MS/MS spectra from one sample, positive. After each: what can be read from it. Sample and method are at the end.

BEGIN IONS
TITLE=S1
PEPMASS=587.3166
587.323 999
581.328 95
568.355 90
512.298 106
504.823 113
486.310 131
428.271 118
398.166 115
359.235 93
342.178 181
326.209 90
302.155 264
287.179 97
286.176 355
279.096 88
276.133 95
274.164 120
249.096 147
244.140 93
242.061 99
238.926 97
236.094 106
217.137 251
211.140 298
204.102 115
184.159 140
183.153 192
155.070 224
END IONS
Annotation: Ion C29H43N6O7+, likely [M+H]+ of C29H42N6O7; structure open. A better scan would help confirm this. Confidence 0.89. RT 3.1 min.

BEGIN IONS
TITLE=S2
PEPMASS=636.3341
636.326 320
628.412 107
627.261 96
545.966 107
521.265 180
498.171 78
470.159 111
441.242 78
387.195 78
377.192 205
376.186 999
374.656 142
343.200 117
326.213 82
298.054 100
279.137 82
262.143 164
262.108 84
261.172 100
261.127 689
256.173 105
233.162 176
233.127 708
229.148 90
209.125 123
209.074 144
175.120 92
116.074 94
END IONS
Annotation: Ion C34H46N5O7+, likely [M+H]+ of C34H45N5O7; structure open. A better scan would help confirm this. Confidence 0.91. RT 3.2 min.
Chance of each structure for C34H45N5O7 [M+H]+: CC(C)CC(NC(=O)C(N)Cc1ccccc1)C(=O)N1CCCC1C(=O)NC(Cc1ccc(O)cc1)C(=O)N1CCCC1C(=O)O (in silico), p=5%; CCC(C)C(NC(=O)C(N)Cc1ccccc1)C(=O)N1CCCC1C(=O)NC(Cc1ccc(O)cc1)C(=O)N1CCCC1C(=O)O (in silico), p=5%; none of these, p=90%

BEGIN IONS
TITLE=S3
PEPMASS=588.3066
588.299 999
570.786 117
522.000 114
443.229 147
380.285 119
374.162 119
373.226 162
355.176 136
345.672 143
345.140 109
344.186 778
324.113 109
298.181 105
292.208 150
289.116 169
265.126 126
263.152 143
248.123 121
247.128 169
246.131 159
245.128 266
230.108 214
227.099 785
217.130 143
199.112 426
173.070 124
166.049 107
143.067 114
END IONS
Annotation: Ion C29H42N5O8+, likely [M+H]+ of C29H41N5O8; structure open. A better scan would help confirm this. Confidence 0.84. RT 3.0 min.

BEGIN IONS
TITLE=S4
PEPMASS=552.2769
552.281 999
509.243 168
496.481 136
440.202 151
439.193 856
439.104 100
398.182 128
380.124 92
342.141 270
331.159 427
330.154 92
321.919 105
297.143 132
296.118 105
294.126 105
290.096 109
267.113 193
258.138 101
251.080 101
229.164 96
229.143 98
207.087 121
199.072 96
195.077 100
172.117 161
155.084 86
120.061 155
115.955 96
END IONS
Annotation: Ion C27H39N5NaO6+, likely [M+Na]+ of C27H39N5O6; structure open. A better scan would help confirm this. Confidence 0.88. RT 3.2 min.
Chance of each structure for C27H39N5O6 [M+Na]+: CCC(C)C(NC(=O)C1CCCN1C(=O)C(Cc1ccccc1)NC(=O)C1CCCN1C(=O)CN)C(=O)O, p=39%; CC(C)CC(NC(=O)C1CCCN1C(=O)C(Cc1ccccc1)NC(=O)C1CCCN1C(=O)CN)C(=O)O, p=9%; none of these, p=52%

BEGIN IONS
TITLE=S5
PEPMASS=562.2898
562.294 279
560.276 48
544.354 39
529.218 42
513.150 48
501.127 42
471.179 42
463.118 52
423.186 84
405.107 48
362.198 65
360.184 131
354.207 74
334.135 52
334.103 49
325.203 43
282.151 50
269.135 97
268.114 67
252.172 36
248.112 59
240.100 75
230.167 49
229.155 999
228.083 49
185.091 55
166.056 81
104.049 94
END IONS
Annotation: Ion C24H44N5O8S+, likely [M+H]+ of C24H43N5O8S; structure open. A better scan would help confirm this. Confidence 0.84. RT 2.8 min.

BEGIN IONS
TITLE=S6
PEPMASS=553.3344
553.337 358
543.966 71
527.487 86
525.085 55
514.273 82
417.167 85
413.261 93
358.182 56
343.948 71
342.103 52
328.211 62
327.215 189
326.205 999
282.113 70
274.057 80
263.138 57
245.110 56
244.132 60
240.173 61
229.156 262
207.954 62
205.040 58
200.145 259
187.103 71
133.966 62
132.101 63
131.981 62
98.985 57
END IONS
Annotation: Ion C26H45N6O7+, likely [M+H]+ of C26H44N6O7; structure open. A better scan would help confirm this. Confidence 0.93. RT 2.9 min.
Chance of each structure for C26H44N6O7 [M+H]+: CCC(C)C(NC(=O)C(N)CC(N)=O)C(=O)N1CCCC1C(=O)N1CCCC1C(=O)NC(CC(C)C)C(=O)O, p=30%; CCC(C)C(NC(=O)C1CCCN1C(=O)C1CCCN1C(=O)C(NC(=O)C(N)CC(N)=O)C(C)CC)C(=O)O (in silico), p=7%; none of these, p=63%

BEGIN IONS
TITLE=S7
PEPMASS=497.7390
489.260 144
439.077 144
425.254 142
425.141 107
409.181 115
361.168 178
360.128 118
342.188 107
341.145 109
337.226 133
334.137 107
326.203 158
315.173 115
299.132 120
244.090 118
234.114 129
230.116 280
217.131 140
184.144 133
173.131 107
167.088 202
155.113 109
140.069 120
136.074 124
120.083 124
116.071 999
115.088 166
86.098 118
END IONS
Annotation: By mass alone: 116.071 C5H10NO2+, 115.088 C5H11N2O+, 86.098 C5H12N+. RT 3.3 min.

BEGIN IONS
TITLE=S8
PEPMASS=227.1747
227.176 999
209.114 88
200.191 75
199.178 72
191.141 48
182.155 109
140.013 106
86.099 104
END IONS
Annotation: Precursor loses CO to 199.178, CH3NO to 182.155. Ion formula C12H23N2O2+; adduct and structure open. A better scan would help confirm this. RT 3.4 min.

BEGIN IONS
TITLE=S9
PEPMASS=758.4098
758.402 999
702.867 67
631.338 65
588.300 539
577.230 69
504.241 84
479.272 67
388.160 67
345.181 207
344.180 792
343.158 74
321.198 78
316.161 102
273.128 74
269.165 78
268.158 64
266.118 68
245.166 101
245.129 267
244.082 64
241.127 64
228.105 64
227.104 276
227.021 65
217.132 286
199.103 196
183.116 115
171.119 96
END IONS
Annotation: Ion C37H56N7O10+, likely [M+H]+ of C37H55N7O10; structure open. A better scan would help confirm this. Confidence 0.79. RT 3.2 min.
Chance of each structure for C37H55N7O10 [M+H]+: CC(NC(=O)C(N)C(C)C)C(=O)N1CCCC1C(=O)NC(Cc1ccccc1)C(=O)N1CCCC1C(=O)NC(CCC(=O)O)C(=O)NC(C(=O)O)C(C)C (in silico), p=16%; none of these, p=84%

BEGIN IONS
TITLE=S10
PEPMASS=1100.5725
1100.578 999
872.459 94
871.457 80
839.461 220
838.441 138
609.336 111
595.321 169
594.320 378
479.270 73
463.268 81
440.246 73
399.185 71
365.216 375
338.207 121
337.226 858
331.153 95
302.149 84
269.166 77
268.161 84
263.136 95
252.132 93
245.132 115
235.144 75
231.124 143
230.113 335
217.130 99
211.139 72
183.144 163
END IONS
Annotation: Main product ions: 235.144 C13H19N2O2+, 217.130 C8H17N4O3+. Tentative composition C55H78N11O13+. Confidence 0.59. RT 3.4 min.
Chance of each structure for C55H77N11O13 [M+H]+: CCC(C)C(NC(=O)C1CCCN1C(=O)CNC(=O)C1CCCN1C(=O)C(Cc1ccccc1)NC(=O)C1CCCN1C(=O)C(Cc1ccc(O)cc1)NC(=O)C(N)C(C)C)C(=O)N1CCCC1C(=O)NC(CC(N)=O)C(=O)O, p=20%; none of these, p=80%

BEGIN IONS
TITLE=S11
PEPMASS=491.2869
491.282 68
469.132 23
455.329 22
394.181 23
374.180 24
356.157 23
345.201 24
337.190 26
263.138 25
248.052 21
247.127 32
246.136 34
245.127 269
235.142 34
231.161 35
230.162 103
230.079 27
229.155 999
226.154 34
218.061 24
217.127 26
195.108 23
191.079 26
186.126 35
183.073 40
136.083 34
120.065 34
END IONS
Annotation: [M+H]+ of C25H38N4O6; a weak lead is tyrosyl-l-valyl-l-prolyl-l-leucine, CC(C)CC(NC(=O)C1CCCN1C(=O)C(NC(=O)C(N)Cc1ccc(O)cc1)C(C)C)C(=O)O or something close to it. Confidence 0.50. RT 2.8 min.
Chance of each structure for C25H38N4O6 [M+H]+: tyrosyl-l-valyl-l-prolyl-l-leucine, CC(C)CC(NC(=O)C1CCCN1C(=O)C(NC(=O)C(N)Cc1ccc(O)cc1)C(C)C)C(=O)O, p=28%; CCC(C)C(NC(=O)C1CCCN1C(=O)C(NC(=O)C(N)Cc1ccc(O)cc1)C(C)C)C(=O)O (in silico), p=7%; none of these, p=65%

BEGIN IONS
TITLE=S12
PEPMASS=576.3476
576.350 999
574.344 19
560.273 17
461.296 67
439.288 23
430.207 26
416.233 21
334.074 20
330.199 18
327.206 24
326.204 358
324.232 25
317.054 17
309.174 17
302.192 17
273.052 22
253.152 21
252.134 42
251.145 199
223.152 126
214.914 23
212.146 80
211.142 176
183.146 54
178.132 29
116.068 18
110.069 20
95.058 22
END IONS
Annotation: Ion C28H46N7O6+, likely [M+H]+ of C28H45N7O6; structure open. A better scan would help confirm this. Confidence 0.90. RT 2.8 min.
Chance of each structure for C28H45N7O6 [M+H]+: CC(C)CC(NC(=O)C1CCCN1C(=O)C(CC(C)C)NC(=O)C(N)Cc1cnc[nH]1)C(=O)N1CCCC1C(=O)O, p=30%; CCC(C)C(NC(=O)C1CCCN1C(=O)C(NC(=O)C(N)Cc1cnc[nH]1)C(C)CC)C(=O)N1CCCC1C(=O)O (in silico), p=3%; CCC(C)C(NC(=O)C(N)Cc1cnc[nH]1)C(=O)N1CCCC1C(=O)NC(CC(C)C)C(=O)N1CCCC1C(=O)O (in silico), p=3%; none of these, p=64%

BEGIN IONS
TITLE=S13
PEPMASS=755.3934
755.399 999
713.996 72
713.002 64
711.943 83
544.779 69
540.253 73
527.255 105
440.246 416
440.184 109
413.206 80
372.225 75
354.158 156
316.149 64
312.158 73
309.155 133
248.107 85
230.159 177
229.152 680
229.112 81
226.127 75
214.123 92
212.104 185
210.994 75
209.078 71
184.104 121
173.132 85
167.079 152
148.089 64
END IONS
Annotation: Ion C33H55N8O12+, likely [M+H]+ of C33H54N8O12; structure open. A better scan would help confirm this. Confidence 0.81. RT 2.8 min.

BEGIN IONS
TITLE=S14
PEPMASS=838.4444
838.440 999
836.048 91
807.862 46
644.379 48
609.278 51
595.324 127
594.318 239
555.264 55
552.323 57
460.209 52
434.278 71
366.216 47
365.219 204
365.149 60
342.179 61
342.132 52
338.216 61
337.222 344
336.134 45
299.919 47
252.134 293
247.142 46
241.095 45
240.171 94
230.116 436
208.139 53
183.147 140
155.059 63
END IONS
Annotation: Ion C41H60N9O10+, likely [M+H]+ of C41H59N9O10; structure open. A better scan would help confirm this. Confidence 0.81. RT 3.0 min.
Chance of each structure for C41H59N9O10 [M+H]+: CCC(C)C(NC(=O)C1CCCN1C(=O)CNC(=O)C1CCCN1C(=O)C(Cc1ccccc1)NC(=O)C1CCCN1)C(=O)N1CCCC1C(=O)NC(CC(N)=O)C(=O)O, p=35%; CC(C)CC(NC(=O)C1CCCN1C(=O)CNC(=O)C1CCCN1C(=O)C(Cc1ccccc1)NC(=O)C1CCCN1)C(=O)N1CCCC1C(=O)NC(CC(N)=O)C(=O)O (in silico), p=3%; none of these, p=62%

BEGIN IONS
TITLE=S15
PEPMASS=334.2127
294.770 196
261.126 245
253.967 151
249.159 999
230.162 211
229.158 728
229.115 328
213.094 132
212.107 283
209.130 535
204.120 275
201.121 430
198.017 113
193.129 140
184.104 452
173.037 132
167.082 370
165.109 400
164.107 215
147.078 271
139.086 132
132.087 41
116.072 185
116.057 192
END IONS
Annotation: By mass alone: 116.072 C5H10NO2+. Ranked ion formulas (unconfirmed): C18H28N3O3+, score 0.11. RT 2.9 min.

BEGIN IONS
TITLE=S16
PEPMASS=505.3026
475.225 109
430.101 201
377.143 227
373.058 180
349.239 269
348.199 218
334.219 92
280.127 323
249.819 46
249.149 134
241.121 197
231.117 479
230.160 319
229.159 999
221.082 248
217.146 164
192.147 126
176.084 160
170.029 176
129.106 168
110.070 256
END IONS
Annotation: [M+H]+ of C26H40N4O6; a weak lead is CCC(C)C(NC(=O)C1CCCN1C(=O)C(NC(=O)C(N)Cc1ccc(O)cc1)C(C)CC)C(=O)O or something close to it. A better scan would help confirm this. Confidence 0.52. RT 3.0 min.
Chance of each structure for C26H40N4O6 [M+H]+: CCC(C)C(NC(=O)C1CCCN1C(=O)C(NC(=O)C(N)Cc1ccc(O)cc1)C(C)CC)C(=O)O, p=34%; CCC(C)C(NC(=O)C1CCCN1C(=O)C(CC(C)C)NC(=O)C(N)Cc1ccc(O)cc1)C(=O)O (in silico), p=3%; none of these, p=63%

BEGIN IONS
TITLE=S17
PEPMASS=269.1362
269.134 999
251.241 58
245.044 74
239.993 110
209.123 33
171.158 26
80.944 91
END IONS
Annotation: Precursor loses H3PO4 to 171.158. By mass alone: 171.158 C8H19N4+. RT 3.5 min.

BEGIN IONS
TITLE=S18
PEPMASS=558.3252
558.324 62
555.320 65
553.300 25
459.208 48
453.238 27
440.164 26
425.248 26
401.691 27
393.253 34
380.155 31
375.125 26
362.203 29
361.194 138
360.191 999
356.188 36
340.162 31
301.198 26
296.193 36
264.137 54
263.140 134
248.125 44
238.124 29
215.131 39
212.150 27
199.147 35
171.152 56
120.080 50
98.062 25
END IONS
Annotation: Tentative composition C29H44N5O6+. Confidence 0.57. RT 3.0 min.

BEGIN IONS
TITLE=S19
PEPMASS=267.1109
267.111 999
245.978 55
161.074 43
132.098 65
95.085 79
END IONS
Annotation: Tentative composition C16H15N2O2+. A better scan would help confirm this. RT 2.8 min.

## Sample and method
Organism: Staphylococcus aureus
MS platform: maXis
This injection: clinical group: atopic dermatitis; material: bacterial isolate extract; extract: ethyl acetate/methanol 50/50, SPE Oasis HLB
Title: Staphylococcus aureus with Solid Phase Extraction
